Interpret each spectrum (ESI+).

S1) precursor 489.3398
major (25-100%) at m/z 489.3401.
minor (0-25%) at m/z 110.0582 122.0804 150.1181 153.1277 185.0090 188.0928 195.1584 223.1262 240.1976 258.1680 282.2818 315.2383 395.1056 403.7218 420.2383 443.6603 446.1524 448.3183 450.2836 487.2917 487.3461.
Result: Small ions: 153.1277 C10H17O+, 122.0804 C4H12NO3+. RT 6.6 min.

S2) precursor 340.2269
major (25-100%) at m/z 159.0672 [C10H9NO+•] 160.0766 172.0754 [C11H10NO+] 340.2274 [precursor].
minor (0-25%) at m/z 95.0882 132.0458 158.0580 163.0717 173.0834 [C11H11NO+•] 175.0615 [C10H9NO2+•] 184.0766 186.0896 186.2229 188.0698 [C11H10NO2+] 198.0906 [C13H12NO+] 199.0936 200.2006 212.1052 [C14H14NO+] 214.0881 228.1368 [C15H18NO+] 272.2034 322.2197.
Result: C22H30NO2+; most likely C22H29NO2 as [M+H]+. No structure assigned. RT 6.9 min.
Possible structures for C22H29NO2 [M+H]+ (probability): CCCCCC=CCC=CCCCc1cc(O)c2ccccc2[n+]1[O-] (in silico) 11%; none of these 89%

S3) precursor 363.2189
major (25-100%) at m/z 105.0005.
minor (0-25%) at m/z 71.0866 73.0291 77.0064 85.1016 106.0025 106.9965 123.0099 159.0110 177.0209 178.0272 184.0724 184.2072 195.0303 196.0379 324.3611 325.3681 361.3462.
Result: Small ions: 85.1016 C6H13+, 73.0291 C3H5O2+. RT 6.9 min.

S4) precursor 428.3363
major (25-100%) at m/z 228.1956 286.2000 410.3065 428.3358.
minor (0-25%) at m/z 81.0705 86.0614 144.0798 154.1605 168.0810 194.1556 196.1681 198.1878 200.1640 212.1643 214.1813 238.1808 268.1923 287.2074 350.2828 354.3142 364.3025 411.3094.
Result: Small ions: 144.0798 C10H10N+, 81.0705 C6H9+. RT 7.4 min.

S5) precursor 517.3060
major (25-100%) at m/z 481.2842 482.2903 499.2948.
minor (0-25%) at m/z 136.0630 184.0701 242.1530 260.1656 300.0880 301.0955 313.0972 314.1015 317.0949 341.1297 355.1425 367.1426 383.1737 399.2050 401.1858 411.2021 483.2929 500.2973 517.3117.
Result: Precursor loses H2O to 499.2948, 2 H2O to 481.2842. RT 7.5 min.

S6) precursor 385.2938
major (25-100%) at m/z 81.0699 [C6H9+] 95.0858 [C7H11+] 135.1172 [C10H15+] 137.1321 [C10H17+] 153.1278 [C10H17O+] 161.1324 [C12H17+] 171.1366 [C10H19O2+] 179.1431 [C12H19O+].
minor (0-25%) at m/z 105.0692 [C8H9+] 107.0865 109.1038 111.1150 119.0853 [C9H11+] 123.0799 [C8H11O+] 133.1012 [C10H13+] 136.1238 138.1376 151.1464 154.1331 155.1432 [C10H19O+] 162.1345 270.1864.
Result: Ion formula probably C22H41O5+. RT 7.6 min.

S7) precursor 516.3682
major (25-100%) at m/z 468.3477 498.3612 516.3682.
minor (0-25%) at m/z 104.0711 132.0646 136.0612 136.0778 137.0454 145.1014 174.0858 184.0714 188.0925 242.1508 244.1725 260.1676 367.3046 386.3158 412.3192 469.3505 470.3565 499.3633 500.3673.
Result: Small ions: 145.1014 C11H13+, 132.0646 C5H10NO3+, 104.0711 C4H10NO2+. RT 7.8 min.

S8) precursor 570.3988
major (25-100%) at m/z 240.1581 [C13H22NO3+] 260.1657 398.2903 [C22H40NO5+] 570.3998 [precursor].
minor (0-25%) at m/z 136.0643 172.1298 184.0727 184.1339 210.1497 210.1861 222.1489 [C13H20NO2+] 243.1161 [C19H15+] 258.1684 [C13H24NO4+] 259.1704 286.1996 [C15H28NO4+] 300.1196 311.2946 [C20H39O2+] 345.1597 347.1809 399.2957 568.3752 568.4237.
Result: Ion formula probably C31H56NO8+. RT 7.9 min.

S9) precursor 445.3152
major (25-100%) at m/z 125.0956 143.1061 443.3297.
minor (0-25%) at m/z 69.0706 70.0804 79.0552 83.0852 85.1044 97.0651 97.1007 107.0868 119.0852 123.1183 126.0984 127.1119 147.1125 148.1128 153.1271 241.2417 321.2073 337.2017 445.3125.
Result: Small ions: 153.1271 C10H17O+, 127.1119 C8H15O+, 119.0852 C9H11+, 97.1007 C7H13+, 97.0651 C6H9O+, 83.0852 C6H11+. RT 7.9 min.

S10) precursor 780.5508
major (25-100%) at m/z 146.9813 [C2H5NaO4P+] 184.0726 599.4996 721.4783 [C39H71NaO8P+] 780.5516 [precursor].
minor (0-25%) at m/z 86.0968 [C5H12N+] 147.9845 239.2379 438.3380 465.2408 575.5052 576.5093 577.5192 [C37H69O4+] 578.5286 597.4877 [C39H65O4+] 598.4914 600.5065 601.5020 722.4800 723.4919 [C39H73NaO8P+] 724.4985 725.5048.
Result: Ion formula probably C42H80NNaO8P+. Likely class: Glycerophospholipids. RT 8.1 min.

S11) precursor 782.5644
major (25-100%) at m/z 146.9810 184.0723 [C5H15NO4P+].
minor (0-25%) at m/z 86.0966 124.9995 147.9836 185.0757 575.5034 576.5059 577.5183 [C37H69O4+] 578.5203 597.4849 598.4899 599.4996 [C39H67O4+] 600.5021 721.4771 722.4807 723.4921 [C41H72O8P+] 724.4964 725.5001 780.5513 782.5656 [precursor].
Result: Ion formula probably C44H81NO8P+. Likely class: Glycerophospholipids. RT 8.5 min.

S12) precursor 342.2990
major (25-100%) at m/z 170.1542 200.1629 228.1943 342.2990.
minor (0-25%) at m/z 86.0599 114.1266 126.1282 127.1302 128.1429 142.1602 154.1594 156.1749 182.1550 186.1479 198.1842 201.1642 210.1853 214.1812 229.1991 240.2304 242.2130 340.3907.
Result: Tentative formulas, best first: C20H40NO3+ (score 0.87, explains 69%). Top candidate: [M+H]+ of C20H39NO3. If C20H40NO3+: peaks explained: 240.2304 C15H30NO+, 228.1943 C13H26NO2+, 210.1853 C13H24NO+, 200.1629 C11H22NO2+, 198.1842 C12H24NO+, 186.1479 C10H20NO2+, 170.1542 C10H20NO+, 156.1749 C10H22N+, 154.1594 C10H20N+, 128.1429 C8H18N+, 126.1282 C8H16N+, 114.1266 C7H16N+, 86.0599 C4H8NO+. RT 8.6 min.

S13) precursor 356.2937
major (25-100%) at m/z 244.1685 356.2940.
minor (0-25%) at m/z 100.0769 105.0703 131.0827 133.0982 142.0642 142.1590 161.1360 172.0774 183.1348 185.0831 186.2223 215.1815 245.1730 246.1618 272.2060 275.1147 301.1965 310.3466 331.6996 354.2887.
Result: Small ions: 142.1590 C9H20N+, 105.0703 C8H9+. Tentative formulas, best first: C24H38NO+ (score 0.44, explains 34%). RT 8.7 min.

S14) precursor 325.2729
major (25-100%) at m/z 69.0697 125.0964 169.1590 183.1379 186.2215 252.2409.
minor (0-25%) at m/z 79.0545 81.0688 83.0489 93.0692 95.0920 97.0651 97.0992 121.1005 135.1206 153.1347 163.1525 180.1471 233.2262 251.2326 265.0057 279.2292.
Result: Ion formula probably C20H37O3+. RT 8.8 min.

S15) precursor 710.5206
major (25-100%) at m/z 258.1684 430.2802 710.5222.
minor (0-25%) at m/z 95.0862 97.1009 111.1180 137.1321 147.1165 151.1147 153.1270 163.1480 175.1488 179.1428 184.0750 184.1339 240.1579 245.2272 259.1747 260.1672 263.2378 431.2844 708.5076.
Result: Small ions: 163.1480 C12H19+, 147.1165 C11H15+, 137.1321 C10H17+, 97.1009 C7H13+, 95.0862 C7H11+. RT 8.9 min.

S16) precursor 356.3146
major (25-100%) at m/z 140.1433 [C9H18N+] 142.1594 [C9H20N+] 154.1590 [C10H20N+] 156.1755 214.1788 [C12H24NO2+] 228.1942 [C13H26NO2+].
minor (0-25%) at m/z 68.0500 [C4H6N+] 81.0722 86.0607 [C4H8NO+] 97.1021 107.0845 [C8H11+] 110.0994 125.0951 [C8H13O+] 128.1425 [C8H18N+] 155.1635 159.0690 171.1027 173.0802 180.1741 [C12H22N+] 184.1670 198.1849 [C12H24NO+] 229.1937.
Result: Ion formula probably C21H42NO3+. RT 9.1 min.

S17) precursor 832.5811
major (25-100%) at m/z 146.9810 [C2H5NaO4P+] 184.0725 649.5168 832.5807.
minor (0-25%) at m/z 86.0970 [C5H12N+] 124.9998 185.0748 341.1227 341.3058 342.3098 627.5371 629.5492 647.5009 650.5205 651.5280 652.5335 771.4955 773.5090 [C43H75NaO8P+] 774.5123 775.5225 [C43H77NaO8P+] 776.5332 830.5748.
Result: Ion formula probably C46H84NNaO8P+. RT 9.1 min.

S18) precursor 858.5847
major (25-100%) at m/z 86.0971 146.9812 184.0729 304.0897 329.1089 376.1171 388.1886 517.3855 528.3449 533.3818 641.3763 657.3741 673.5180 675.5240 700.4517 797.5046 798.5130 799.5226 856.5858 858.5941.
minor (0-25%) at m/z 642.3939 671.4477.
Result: Ion formula probably C48H84NNaO8P+. The selected precursor is its M+2 isotope peak. RT 9.1 min.

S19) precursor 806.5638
major (25-100%) at m/z 146.9812 184.0723 [C5H15NO4P+] 625.5154 749.5090 [C43H74O8P+].
minor (0-25%) at m/z 86.0968 [C5H12N+] 185.0763 601.5204 602.5214 603.5347 [C39H71O4+] 604.5362 605.5510 [C39H73O4+] 623.5005 624.5027 626.5196 627.5311 [C41H71O4+] 628.5333 747.4915 [C43H72O8P+] 748.4957 750.5122 751.5218 [C43H76O8P+] 752.5317 806.5649 [precursor].
Result: Tentatively the lipid PC 38:6 (C46H80NO8P, [M+H]+). RT 9.1 min.

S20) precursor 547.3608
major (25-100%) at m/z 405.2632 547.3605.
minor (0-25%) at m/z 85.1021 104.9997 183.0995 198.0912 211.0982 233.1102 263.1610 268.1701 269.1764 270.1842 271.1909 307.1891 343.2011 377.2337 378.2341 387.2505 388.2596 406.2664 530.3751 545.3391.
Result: Unknown. RT 9.2 min.

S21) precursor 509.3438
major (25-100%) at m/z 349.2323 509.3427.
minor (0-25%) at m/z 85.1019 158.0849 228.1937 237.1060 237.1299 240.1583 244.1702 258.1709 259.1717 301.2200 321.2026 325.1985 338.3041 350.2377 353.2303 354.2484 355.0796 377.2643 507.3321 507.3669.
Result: Small ions: 85.1019 C6H13+. RT 9.4 min.

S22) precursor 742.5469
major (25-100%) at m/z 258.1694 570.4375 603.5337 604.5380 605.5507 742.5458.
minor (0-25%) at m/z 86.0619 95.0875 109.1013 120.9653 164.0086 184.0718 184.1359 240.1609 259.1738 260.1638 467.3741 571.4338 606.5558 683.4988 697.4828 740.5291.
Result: Small ions: 109.1013 C8H13+. RT 9.6 min.

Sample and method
Organism: Pseudomonas aeruginosa
MS platform: impact
This injection: porcine gastric mucin % w/v: 0.5; time: 72 h; setting: static 24-well plate, 37 C; strain: PAO1; medium: Soothill artificial sputum medium
Project: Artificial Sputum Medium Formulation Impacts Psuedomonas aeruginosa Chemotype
